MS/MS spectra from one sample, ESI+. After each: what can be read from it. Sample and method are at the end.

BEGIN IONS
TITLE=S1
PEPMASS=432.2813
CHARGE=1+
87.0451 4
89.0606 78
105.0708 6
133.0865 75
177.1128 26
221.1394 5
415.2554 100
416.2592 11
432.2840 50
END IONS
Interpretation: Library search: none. Formula: undetermined. By mass alone: 133.0865 C6H13O3+, 105.0708 C8H9+, 89.0606 C4H9O2+. Commonly read as 133.0865 (polyethylene glycol unit), 89.0606 (polyethylene glycol unit), though other structures fit. Elutes at 1.6 min.

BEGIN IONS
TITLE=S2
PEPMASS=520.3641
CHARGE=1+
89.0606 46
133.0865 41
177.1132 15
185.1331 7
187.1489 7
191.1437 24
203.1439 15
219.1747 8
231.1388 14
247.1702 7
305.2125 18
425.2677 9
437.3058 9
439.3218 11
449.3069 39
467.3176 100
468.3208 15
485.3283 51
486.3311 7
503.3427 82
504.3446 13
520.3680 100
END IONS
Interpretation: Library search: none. Formula: undetermined. By mass alone: 133.0865 C6H13O3+, 89.0606 C4H9O2+. Commonly read as 133.0865 (polyethylene glycol unit), 89.0606 (polyethylene glycol unit), though other structures fit. Elutes at 1.6 min.

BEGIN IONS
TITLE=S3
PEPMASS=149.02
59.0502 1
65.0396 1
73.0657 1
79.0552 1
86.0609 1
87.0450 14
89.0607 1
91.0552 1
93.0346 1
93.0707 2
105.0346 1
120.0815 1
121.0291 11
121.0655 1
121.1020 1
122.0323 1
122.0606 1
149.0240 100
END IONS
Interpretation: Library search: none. Formula: undetermined. By mass alone: 65.0396 C5H5+. Elutes at 1.6 min.

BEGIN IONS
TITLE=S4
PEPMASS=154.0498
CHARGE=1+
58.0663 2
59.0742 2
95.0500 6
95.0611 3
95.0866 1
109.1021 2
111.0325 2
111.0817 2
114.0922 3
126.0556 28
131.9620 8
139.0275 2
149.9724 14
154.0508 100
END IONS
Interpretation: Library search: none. Formula: undetermined. By mass alone: 126.0556 C6H8NO2+, 95.0500 C6H7O+. Elutes at 1.7 min.

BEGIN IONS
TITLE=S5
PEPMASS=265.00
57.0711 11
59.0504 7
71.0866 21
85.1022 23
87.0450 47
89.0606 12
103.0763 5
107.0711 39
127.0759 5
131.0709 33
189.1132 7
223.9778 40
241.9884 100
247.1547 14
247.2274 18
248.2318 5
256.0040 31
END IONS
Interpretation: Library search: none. Formula: undetermined. Elutes at 1.7 min.

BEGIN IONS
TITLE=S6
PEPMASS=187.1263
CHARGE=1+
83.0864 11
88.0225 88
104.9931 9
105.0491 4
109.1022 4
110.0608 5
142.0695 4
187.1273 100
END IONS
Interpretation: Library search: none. Formula: undetermined. By mass alone: 83.0864 C6H11+. Elutes at 1.7 min.

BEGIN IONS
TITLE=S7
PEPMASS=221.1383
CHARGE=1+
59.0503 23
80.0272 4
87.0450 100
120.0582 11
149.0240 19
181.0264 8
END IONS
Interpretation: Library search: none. Formula: undetermined. By mass alone: 87.0450 C4H7O2+. Elutes at 1.7 min.

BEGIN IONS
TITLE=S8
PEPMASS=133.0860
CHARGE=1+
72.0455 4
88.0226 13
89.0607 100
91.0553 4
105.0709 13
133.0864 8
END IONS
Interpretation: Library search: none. Formula: undetermined. By mass alone: 89.0607 C4H9O2+. Commonly read as 89.0607 (polyethylene glycol unit), though other structures fit. Elutes at 1.7 min.

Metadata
Organism or sample type: Avena barbata
MS platform: Q Exactive
Preparation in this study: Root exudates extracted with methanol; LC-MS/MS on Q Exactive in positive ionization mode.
This injection: extract: methanol; setting: hydroponic culture; material: root exudate; time: 9 weeks; method: positive mode, MS/MS, Q Exactive
Project: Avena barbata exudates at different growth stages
Tags: Plant exudates, LCMS, Avena
